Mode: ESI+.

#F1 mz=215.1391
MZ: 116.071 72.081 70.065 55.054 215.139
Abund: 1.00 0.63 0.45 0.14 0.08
assignment: [C5H10NO2+] [C4H10N+] [C4H8N+] [C4H7+] [precursor]
Result: Likely Valylproline, CC(C)C(N)C(=O)N1CCCC1C(=O)O or a close isomer (C10H18N2O3, [M+H]+). tR 1.8 min.
Structure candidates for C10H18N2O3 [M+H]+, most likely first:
- 0.76 Valylproline, CC(C)C(N)C(=O)N1CCCC1C(=O)O
- 0.24 something else

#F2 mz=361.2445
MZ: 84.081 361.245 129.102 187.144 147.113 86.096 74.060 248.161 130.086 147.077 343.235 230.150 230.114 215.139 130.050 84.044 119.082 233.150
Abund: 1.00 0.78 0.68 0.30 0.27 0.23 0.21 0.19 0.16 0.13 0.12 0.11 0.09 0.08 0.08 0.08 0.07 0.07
assignment: [C5H10N+] [precursor] [C6H13N2O+] [C9H19N2O2+] [C6H15N2O2+] [C5H12N+] [C3H8NO+] [C10H22N3O4+] [C6H12NO2+] [C5H11N2O3+] [C16H31N4O4+] [C10H20N3O3+] [C9H16N3O4+] [C10H19N2O3+] [C5H8NO3+] [C4H6NO+] [C4H11N2O2+] [C10H21N2O4+]
Result: C16H33N4O5+; most likely C16H32N4O5 as [M+H]+. No structure assigned. A better scan would help confirm this. tR 1.9 min.
Structure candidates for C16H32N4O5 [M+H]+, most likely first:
- 0.42 isoleucylthreonyllysine, CCC(C)C(N)C(=O)NC(C(=O)NC(CCCCN)C(=O)O)C(C)O
- 0.05 leucylthreonyllysine, CC(C)CC(N)C(=O)NC(C(=O)NC(CCCCN)C(=O)O)C(C)O
- 0.53 something else

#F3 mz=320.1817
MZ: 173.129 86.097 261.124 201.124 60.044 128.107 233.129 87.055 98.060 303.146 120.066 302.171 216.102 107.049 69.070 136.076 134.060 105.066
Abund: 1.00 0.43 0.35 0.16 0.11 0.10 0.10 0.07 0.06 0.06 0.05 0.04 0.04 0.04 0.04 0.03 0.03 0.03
assignment: [C8H17N2O2+] [C5H12N+] - [C9H17N2O3+] [C2H6NO+] [C7H14NO+] - [C3H7N2O+] [C5H8NO+] - [C4H10NO3+] [C13H24N3O5+] - - - - - -
Result: C13H26N3O6+; most likely C13H25N3O6 as [M+H]+. No structure assigned. tR 2.0 min.
Structure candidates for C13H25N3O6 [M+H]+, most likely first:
- 0.30 Ser-Ile-Thr, CCC(C)C(NC(=O)C(N)CO)C(=O)NC(C(=O)O)C(C)O
- 0.07 Ser-Leu-Thr, CC(C)CC(NC(=O)C(N)CO)C(=O)NC(C(=O)O)C(C)O
- 0.63 something else

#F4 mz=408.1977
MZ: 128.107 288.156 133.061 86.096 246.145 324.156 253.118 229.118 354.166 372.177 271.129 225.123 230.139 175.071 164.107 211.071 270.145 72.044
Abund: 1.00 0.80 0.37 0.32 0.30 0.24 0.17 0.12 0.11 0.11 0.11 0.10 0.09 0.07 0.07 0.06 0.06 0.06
assignment: [C7H14NO+] [C12H22N3O5+] [C4H9N2O3+] [C5H12N+] [C10H20N3O4+] [C15H22N3O5+] - [C10H17N2O4+] [C16H24N3O6+] [C16H26N3O7+] [C12H19N2O5+] [C11H17N2O3+] [C11H20NO4+] [C6H11N2O4+] [C10H14NO+] [C9H11N2O4+] [C12H20N3O4+] [C3H6NO+]
Result: C16H30N3O9+; most likely C16H29N3O9 as [M+H]+. No structure assigned. tR 2.0 min.

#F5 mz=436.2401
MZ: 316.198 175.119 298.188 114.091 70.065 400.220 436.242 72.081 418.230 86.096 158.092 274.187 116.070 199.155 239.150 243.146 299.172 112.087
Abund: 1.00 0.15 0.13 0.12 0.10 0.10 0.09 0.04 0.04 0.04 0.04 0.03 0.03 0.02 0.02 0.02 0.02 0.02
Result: Small ions: 114.091 C6H12NO+, 70.065 C4H8N+. tR 2.1 min.

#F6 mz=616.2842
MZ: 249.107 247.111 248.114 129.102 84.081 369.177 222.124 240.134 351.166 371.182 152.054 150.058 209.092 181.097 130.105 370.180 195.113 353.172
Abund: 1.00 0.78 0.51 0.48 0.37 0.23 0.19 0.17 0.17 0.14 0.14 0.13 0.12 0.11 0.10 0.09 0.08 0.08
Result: C26H43N6O9S+; most likely C26H42N6O9S as [M+H]+. No structure assigned. What was isolated is the M+1 isotope of that ion. tR 2.1 min.

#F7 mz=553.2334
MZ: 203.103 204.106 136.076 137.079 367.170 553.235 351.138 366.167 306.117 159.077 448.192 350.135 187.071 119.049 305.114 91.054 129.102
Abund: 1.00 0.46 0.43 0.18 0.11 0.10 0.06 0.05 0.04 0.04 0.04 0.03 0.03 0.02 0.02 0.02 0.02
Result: C24H34N5O10+; most likely C24H33N5O10 as [M+H]+. No structure assigned. What was isolated is the M+1 isotope of that ion. tR 2.3 min.

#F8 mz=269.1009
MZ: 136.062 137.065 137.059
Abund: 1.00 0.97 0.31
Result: Mass differences fit C5H8O4 to 137.059. Small ions: 136.062 C5H6N5+. tR 2.5 min.

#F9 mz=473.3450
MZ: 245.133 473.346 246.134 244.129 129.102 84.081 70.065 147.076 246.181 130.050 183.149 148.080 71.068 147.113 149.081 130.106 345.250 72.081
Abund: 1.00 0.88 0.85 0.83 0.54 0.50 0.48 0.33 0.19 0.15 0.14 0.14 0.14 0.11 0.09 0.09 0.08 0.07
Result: Tentative formulas, best first: C22H45N6O5+ 0.65. Top candidate: [M+H]+ of C22H44N6O5. Under C22H45N6O5+: peaks explained: 345.250 C16H33N4O4+, 246.181 C11H24N3O3+, 244.129 C10H18N3O4+, 183.149 C10H19N2O+, 149.081 C6H13O4+, 147.113 C6H15N2O2+, 147.076 C5H11N2O3+, 130.050 C5H8NO3+, 129.102 C6H13N2O+, 84.081 C5H10N+, 72.081 C4H10N+, 70.065 C4H8N+. tR 2.5 min.

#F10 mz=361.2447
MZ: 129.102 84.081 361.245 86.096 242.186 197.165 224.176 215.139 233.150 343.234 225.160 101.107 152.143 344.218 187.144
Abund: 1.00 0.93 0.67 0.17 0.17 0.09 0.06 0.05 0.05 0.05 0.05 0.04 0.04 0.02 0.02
assignment: [C6H13N2O+] [C5H10N+] [precursor] [C5H12N+] [C12H24N3O2+] [C11H21N2O+] [C12H22N3O+] [C10H19N2O3+] [C10H21N2O4+] [C16H31N4O4+] [C12H21N2O2+] [C5H13N2+] - - -
Result: Tentatively Leu-Lys-Thr, CC(C)CC(N)C(=O)NC(CCCCN)C(=O)NC(C(=O)O)C(C)O or a related isomer (C16H32N4O5, [M+H]+). tR 2.5 min.

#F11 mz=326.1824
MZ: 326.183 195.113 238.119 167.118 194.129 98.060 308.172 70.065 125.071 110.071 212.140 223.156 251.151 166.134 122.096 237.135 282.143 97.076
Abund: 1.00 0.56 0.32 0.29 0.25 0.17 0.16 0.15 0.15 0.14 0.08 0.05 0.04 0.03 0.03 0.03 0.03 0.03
assignment: [precursor] [C10H15N2O2+] [C11H16N3O3+] [C9H15N2O+] [C10H16N3O+] [C5H8NO+] [C14H22N5O3+] [C4H8N+] [C6H9N2O+] [C5H8N3+] [C10H18N3O2+] [C11H19N4O+] [C12H19N4O2+] [C9H16N3+] [C8H12N+] [C11H17N4O2+] - [C5H9N2+]
Result: C14H24N5O4+; most likely C14H23N5O4 as [M+H]+. No structure assigned. tR 2.6 min.

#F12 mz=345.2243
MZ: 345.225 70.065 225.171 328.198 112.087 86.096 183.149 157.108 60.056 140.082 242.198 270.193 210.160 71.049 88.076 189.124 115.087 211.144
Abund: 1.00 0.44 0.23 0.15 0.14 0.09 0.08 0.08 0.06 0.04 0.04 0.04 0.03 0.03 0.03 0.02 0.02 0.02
assignment: [precursor] [C4H8N+] [C11H21N4O+] [C14H26N5O4+] [C5H10N3+] [C5H12N+] [C10H19N2O+] [C6H13N4O+] - [C6H10N3O+] [C11H24N5O+] [C12H24N5O2+] [C11H20N3O+] [C4H7O+] [C4H10NO+] [C8H17N2O3+] [C5H11N2O+] [C11H19N2O2+]
Result: Tentatively Arg-Leu-Gly, CC(C)CC(NC(=O)C(N)CCCN=C(N)N)C(=O)NCC(=O)O or a related isomer (C14H28N6O4, [M+H]+). Likely class: Polypeptides. tR 2.7 min.
Structure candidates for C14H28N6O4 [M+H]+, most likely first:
- 0.19 Arg-Leu-Gly, CC(C)CC(NC(=O)C(N)CCCN=C(N)N)C(=O)NCC(=O)O
- 0.08 Arg-Ile-Gly, CCC(C)C(NC(=O)C(N)CCCN=C(N)N)C(=O)NCC(=O)O
- 0.73 something else

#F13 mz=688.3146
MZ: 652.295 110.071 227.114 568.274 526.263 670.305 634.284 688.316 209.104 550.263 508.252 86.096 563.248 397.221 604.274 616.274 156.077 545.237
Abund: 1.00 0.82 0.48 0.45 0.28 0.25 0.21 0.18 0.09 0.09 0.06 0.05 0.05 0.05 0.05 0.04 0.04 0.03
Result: Mass differences fit H2O to 670.305, 2 H2O to 652.295. Small ions: 110.071 C5H8N3+, 86.096 C5H12N+. tR 2.7 min.

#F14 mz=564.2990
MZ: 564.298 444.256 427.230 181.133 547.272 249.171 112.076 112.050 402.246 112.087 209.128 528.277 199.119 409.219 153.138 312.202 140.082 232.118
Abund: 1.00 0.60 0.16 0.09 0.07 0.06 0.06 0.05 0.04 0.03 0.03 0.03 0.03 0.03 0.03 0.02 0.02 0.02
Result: Mass differences fit NH3 to 547.272. Small ions: 112.087 C5H10N3+, 112.076 C6H10NO+, 112.050 C4H6N3O+. tR 2.9 min.

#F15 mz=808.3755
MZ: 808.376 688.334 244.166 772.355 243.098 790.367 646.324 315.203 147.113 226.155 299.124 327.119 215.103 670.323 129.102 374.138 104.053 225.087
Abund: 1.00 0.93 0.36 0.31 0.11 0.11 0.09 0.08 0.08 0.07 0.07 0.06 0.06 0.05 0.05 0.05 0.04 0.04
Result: Mass differences fit 2 H2O to 772.355. Small ions: 147.113 C6H15N2O2+, 129.102 C6H13N2O+. tR 3.0 min.

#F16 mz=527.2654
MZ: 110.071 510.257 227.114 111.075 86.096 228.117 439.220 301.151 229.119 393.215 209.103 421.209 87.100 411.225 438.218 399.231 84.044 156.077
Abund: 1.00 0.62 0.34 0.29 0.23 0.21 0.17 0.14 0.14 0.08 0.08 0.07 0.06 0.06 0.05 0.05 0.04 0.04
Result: Tentatively CC(C)CC(NC(=O)CNC(=O)C(N)CCC(=O)O)C(=O)NC(Cc1cnc[nH]1)C(=O)NC(C)C(=O)O or a related isomer (C22H35N7O8, [M+H]+). What was isolated is the M+1 isotope of that ion. tR 3.0 min.

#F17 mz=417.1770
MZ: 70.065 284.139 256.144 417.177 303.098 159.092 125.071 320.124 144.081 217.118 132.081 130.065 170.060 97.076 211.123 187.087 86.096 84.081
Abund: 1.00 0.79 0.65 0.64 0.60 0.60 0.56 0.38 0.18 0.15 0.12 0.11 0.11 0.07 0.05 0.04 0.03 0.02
assignment: [C4H8N+] [C16H18N3O2+] [C15H18N3O+] [precursor] [C15H15N2O5+] [C10H11N2+] [C6H9N2O+] [C15H18N3O5+] [C10H10N+] [C9H17N2O4+] [C9H10N+] [C9H8N+] [C11H8NO+] [C5H9N2+] [C14H15N2+] - - -
Result: Likely O=C(O)CC(NC(=O)C(Cc1c[nH]c2ccccc12)NC(=O)C1CCCN1)C(=O)O or a close isomer (C20H24N4O6, [M+H]+). Likely class: Peptidomimetics. tR 3.0 min.
Structure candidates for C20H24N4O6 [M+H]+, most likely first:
- 0.70 O=C(O)CC(NC(=O)C(Cc1c[nH]c2ccccc12)NC(=O)C1CCCN1)C(=O)O
- 0.30 something else

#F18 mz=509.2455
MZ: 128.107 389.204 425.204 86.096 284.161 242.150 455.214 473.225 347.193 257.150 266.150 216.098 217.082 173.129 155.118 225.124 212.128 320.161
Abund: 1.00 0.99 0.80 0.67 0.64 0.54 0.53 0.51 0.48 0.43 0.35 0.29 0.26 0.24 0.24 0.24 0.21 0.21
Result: Tentative formulas, best first: C20H37N4O11+ 0.47. Mass differences fit 2 H2O to 473.225, 3 H2O to 455.214, C6H10O5 to 347.193. Small ions: 173.129 C8H17N2O2+, 155.118 C8H15N2O+, 128.107 C7H14NO+, 86.096 C5H12N+. tR 3.1 min.

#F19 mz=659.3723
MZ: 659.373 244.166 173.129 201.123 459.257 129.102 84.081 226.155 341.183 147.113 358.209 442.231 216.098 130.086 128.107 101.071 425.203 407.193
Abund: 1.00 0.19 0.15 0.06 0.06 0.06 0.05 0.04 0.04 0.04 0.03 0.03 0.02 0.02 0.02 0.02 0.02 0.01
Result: Small ions: 173.129 C8H17N2O2+, 147.113 C6H15N2O2+, 130.086 C6H12NO2+, 129.102 C6H13N2O+, 128.107 C7H14NO+, 101.071 C4H9N2O+, 84.081 C5H10N+. tR 3.2 min.

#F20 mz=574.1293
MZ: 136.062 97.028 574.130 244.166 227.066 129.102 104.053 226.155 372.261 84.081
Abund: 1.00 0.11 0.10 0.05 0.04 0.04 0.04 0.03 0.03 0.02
assignment: [C5H6N5+] [C5H5O2+] [precursor] - [C9H11N2O5+] - - - - -
Result: C19H25N7O12P+; most likely C19H24N7O12P as [M+H]+. No structure assigned. tR 3.3 min.
Structure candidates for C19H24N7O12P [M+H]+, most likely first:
- 0.25 Nc1ncnc2c1ncn2C1OC(CO)C(OP(=O)(O)OCC2OC(n3ccc(=O)[nH]c3=O)C(O)C2O)C1O
- 0.17 Uridylyladenosine, Nc1ncnc2c1ncn2C1OC(COP(=O)(O)OC2C(CO)OC(n3ccc(=O)[nH]c3=O)C2O)C(O)C1O
- 0.58 something else

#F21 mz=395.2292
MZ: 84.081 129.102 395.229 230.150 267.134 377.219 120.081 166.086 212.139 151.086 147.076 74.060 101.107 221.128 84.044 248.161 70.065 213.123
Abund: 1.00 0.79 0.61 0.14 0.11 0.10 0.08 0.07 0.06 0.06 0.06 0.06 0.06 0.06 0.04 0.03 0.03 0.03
assignment: [C5H10N+] [C6H13N2O+] [precursor] [C10H20N3O3+] [C13H19N2O4+] [C19H29N4O4+] [C8H10N+] [C9H12NO2+] [C10H18N3O2+] [C8H11N2O+] [C5H11N2O3+] [C3H8NO+] [C5H13N2+] [C12H17N2O2+] - - - -
Result: Tentatively Lys-Thr-Phe, CC(O)C(NC(=O)C(N)CCCCN)C(=O)NC(Cc1ccccc1)C(=O)O or a related isomer (C19H30N4O5, [M+H]+). Likely class: Polypeptides. tR 3.3 min.
Structure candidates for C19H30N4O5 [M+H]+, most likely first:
- 0.52 Lys-Thr-Phe, CC(O)C(NC(=O)C(N)CCCCN)C(=O)NC(Cc1ccccc1)C(=O)O
- 0.48 something else

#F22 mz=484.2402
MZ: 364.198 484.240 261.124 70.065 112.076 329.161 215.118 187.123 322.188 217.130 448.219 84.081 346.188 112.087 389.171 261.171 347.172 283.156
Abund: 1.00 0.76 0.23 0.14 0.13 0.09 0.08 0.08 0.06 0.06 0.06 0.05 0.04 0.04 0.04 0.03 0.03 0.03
assignment: [C17H26N5O4+] [precursor] [C14H17N2O3+] [C4H8N+] [C6H10NO+] - [C13H15N2O+] [C12H15N2+] [C15H24N5O3+] [C8H17N4O3+] [C21H30N5O6+] [C5H10N+] [C17H24N5O3+] - - - - -
Result: Best ion formula, uncertain: C21H34N5O8+. tR 3.3 min.

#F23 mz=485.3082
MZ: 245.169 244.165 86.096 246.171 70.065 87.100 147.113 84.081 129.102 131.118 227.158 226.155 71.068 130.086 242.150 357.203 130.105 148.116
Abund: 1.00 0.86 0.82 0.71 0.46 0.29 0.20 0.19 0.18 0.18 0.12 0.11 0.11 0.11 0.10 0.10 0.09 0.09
assignment: - [C11H22N3O3+] [C5H12N+] - [C4H8N+] - [C6H15N2O2+] [C5H10N+] [C6H13N2O+] [C6H15N2O+] - [C11H20N3O2+] - [C6H12NO2+] [C11H20N3O3+] - - -
Result: C22H41N6O6+; most likely C22H40N6O6 as [M+H]+. No structure assigned. tR 3.3 min.
Structure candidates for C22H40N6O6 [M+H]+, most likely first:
- 0.11 CCC(C)C(N)C(=O)NC(CCC(N)=O)C(=O)N1CCCC1C(=O)NC(CCCCN)C(=O)O (in silico)
- 0.03 CC(C)CC(N)C(=O)NC(CCC(N)=O)C(=O)N1CCCC1C(=O)NC(CCCCN)C(=O)O (in silico)
- 0.86 something else

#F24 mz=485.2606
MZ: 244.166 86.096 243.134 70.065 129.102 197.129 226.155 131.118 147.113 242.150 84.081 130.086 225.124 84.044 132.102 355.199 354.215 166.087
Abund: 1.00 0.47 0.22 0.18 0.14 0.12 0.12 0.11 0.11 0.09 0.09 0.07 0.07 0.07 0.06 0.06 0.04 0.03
assignment: [C11H22N3O3+] [C5H12N+] [C11H19N2O4+] [C4H8N+] [C6H13N2O+] [C10H17N2O2+] [C11H20N3O2+] [C6H15N2O+] [C6H15N2O2+] [C11H20N3O3+] [C5H10N+] [C6H12NO2+] [C11H17N2O3+] [C4H6NO+] [C6H14NO2+] - - -
Result: Best ion formula, uncertain: C22H37N4O8+. Another ion of the same compound would help confirm this. tR 3.4 min.

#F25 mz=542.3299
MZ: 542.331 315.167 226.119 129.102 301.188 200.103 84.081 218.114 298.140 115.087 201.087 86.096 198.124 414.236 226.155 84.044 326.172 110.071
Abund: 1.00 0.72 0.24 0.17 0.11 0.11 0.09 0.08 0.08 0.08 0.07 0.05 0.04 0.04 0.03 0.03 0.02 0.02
assignment: [precursor] [C13H23N4O5+] [C10H16N3O3+] [C6H13N2O+] [C13H25N4O4+] [C8H14N3O3+] [C5H10N+] - - [C5H11N2O+] - [C5H12N+] [C9H16N3O2+] - [C11H20N3O2+] [C4H6NO+] - -
Result: C24H44N7O7+; most likely C24H43N7O7 as [M+H]+. No structure assigned. tR 3.4 min.

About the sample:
Mass spectrometer: Orbitrap Fusion Lumos
Preparation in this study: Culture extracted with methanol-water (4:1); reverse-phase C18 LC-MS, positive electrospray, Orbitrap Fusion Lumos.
Extract: methanol-water (4:1)
Run type: medium control
Treatment: cholic acid and deoxycholic acid without GR-7
Method: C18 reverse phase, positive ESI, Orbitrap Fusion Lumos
Material: culture
Title: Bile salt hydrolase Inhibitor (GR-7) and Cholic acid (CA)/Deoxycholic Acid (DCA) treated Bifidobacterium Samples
Keywords: Bifidobacterium, Bile Acids, GR-7
